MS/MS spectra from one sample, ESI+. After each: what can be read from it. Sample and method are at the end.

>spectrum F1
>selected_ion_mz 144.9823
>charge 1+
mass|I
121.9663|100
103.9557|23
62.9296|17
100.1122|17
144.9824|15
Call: Reads as inorganic or metal-containing ion. Observed at 12.7 min.

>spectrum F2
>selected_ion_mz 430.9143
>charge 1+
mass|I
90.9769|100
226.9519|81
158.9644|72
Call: Probably not a sample metabolite as such: salt cluster ion, C6H6O12Na7+. Observed at 12.7 min.

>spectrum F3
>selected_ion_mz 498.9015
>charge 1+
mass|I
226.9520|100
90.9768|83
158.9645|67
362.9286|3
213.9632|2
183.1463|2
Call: Probably not a sample metabolite as such: salt cluster ion, C7H3O10F6Na6+. Observed at 12.7 min.

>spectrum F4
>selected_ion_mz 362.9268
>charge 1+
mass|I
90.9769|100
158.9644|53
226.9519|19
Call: Reads as inorganic or metal-containing ion. Observed at 12.7 min.

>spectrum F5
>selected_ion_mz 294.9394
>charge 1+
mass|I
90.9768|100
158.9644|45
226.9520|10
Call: Reads as inorganic or metal-containing ion. Observed at 12.7 min.

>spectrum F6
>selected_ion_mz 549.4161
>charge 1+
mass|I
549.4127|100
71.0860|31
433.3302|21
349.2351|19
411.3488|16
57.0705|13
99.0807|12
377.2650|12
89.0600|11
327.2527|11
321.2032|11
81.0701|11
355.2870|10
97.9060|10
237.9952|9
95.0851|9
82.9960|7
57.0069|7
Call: Low-mass fragments fit 99.0807 C6H11O+, 95.0851 C7H11+, 89.0600 C4H9O2+, 81.0701 C6H9+, 71.0860 C5H11+, 57.0705 C4H9+. Commonly read as 89.0600 (polyethylene glycol unit), though other structures fit. No confident formula. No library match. Observed at 12.7 min.

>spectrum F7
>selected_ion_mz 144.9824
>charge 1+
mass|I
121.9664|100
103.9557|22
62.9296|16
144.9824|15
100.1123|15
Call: Reads as inorganic or metal-containing ion. Observed at 12.8 min.

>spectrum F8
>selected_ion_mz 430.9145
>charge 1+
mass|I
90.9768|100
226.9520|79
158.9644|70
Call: Probably not a sample metabolite as such: salt cluster ion, C6H6O12Na7+. Observed at 12.8 min.

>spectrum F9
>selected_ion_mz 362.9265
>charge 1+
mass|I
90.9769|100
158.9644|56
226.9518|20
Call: Reads as inorganic or metal-containing ion. Observed at 12.8 min.

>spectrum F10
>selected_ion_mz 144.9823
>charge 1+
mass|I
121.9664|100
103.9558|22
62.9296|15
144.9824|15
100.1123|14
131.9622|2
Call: Reads as inorganic or metal-containing ion. Observed at 12.9 min.

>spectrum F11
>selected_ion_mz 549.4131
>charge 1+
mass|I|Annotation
549.4141|100|precursor
71.0860|21|C5H11+
433.3290|13|C25H46NaO4+ (C6H12O2 lost)
99.0805|13|C6H11O+
411.3489|11|C25H47O4+ (C6H11NaO2 lost)
293.1735|11|C15H26NaO4+
271.1897|9|
439.3822|8|
85.1016|8|C6H13+
261.0617|7|
81.0702|7|C6H9+
197.8012|5|
109.1014|5|C8H13+
81.9812|5|
74.9019|4|
50.9697|4|
Call: C31H58NaO6+; most likely C31H58O6 as [M+Na]+. No structure assigned. Class: Glycerolipids. Observed at 12.9 min.

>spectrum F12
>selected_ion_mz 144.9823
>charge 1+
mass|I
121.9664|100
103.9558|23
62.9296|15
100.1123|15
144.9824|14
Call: Reads as inorganic or metal-containing ion. Observed at 13.0 min.

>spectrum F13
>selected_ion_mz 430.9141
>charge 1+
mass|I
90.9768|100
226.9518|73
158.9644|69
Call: Probably not a sample metabolite as such: salt cluster ion, C6H6O12Na7+. Observed at 13.0 min.

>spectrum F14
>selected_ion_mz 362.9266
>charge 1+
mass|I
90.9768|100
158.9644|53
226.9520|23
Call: Reads as inorganic or metal-containing ion. Observed at 13.0 min.

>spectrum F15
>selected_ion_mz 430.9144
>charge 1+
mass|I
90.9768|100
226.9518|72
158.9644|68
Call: Probably not a sample metabolite as such: salt cluster ion, C6H6O12Na7+. Observed at 13.1 min.

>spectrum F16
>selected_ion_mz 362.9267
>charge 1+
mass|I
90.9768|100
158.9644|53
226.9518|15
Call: Probably not a sample metabolite as such: salt cluster ion, C5H5O10Na6+. Observed at 13.1 min.

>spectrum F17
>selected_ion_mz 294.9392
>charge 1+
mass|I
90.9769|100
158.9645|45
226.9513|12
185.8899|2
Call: Reads as inorganic or metal-containing ion. Observed at 13.1 min.

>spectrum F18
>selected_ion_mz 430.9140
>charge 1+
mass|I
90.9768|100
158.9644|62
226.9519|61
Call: Probably not a sample metabolite as such: salt cluster ion, C6H6O12Na7+. Observed at 13.1 min.

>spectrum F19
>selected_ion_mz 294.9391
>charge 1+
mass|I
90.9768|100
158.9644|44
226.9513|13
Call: Reads as inorganic or metal-containing ion. Observed at 13.2 min.

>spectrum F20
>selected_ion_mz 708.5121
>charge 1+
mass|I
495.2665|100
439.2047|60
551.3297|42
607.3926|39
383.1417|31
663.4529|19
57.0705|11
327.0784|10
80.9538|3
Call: Losses from the precursor: C2H7N to 663.4529. Low-mass fragments fit 57.0705 C4H9+. No confident formula. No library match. Observed at 13.2 min.

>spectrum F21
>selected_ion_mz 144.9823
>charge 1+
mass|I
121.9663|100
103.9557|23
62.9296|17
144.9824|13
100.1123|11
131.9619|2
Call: Reads as inorganic or metal-containing ion. Observed at 13.2 min.

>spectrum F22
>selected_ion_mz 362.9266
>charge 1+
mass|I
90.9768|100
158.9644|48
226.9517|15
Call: Probably not a sample metabolite as such: salt cluster ion, C5H5O10Na6+. Observed at 13.2 min.

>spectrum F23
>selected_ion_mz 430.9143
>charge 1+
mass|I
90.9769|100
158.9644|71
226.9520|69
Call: Probably not a sample metabolite as such: salt cluster ion, C6H6O12Na7+. Observed at 13.3 min.

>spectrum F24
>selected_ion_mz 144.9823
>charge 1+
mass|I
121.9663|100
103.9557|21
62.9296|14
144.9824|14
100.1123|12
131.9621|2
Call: Reads as inorganic or metal-containing ion. Observed at 13.3 min.

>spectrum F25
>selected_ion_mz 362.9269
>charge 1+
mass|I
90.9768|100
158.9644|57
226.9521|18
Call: Reads as inorganic or metal-containing ion. Observed at 13.3 min.

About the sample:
Acquired on: Q Exactive
Material: Fries
Method: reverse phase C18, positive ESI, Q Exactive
Extract: methanol-water 1:1
Data set: Burger ingredients common human diet
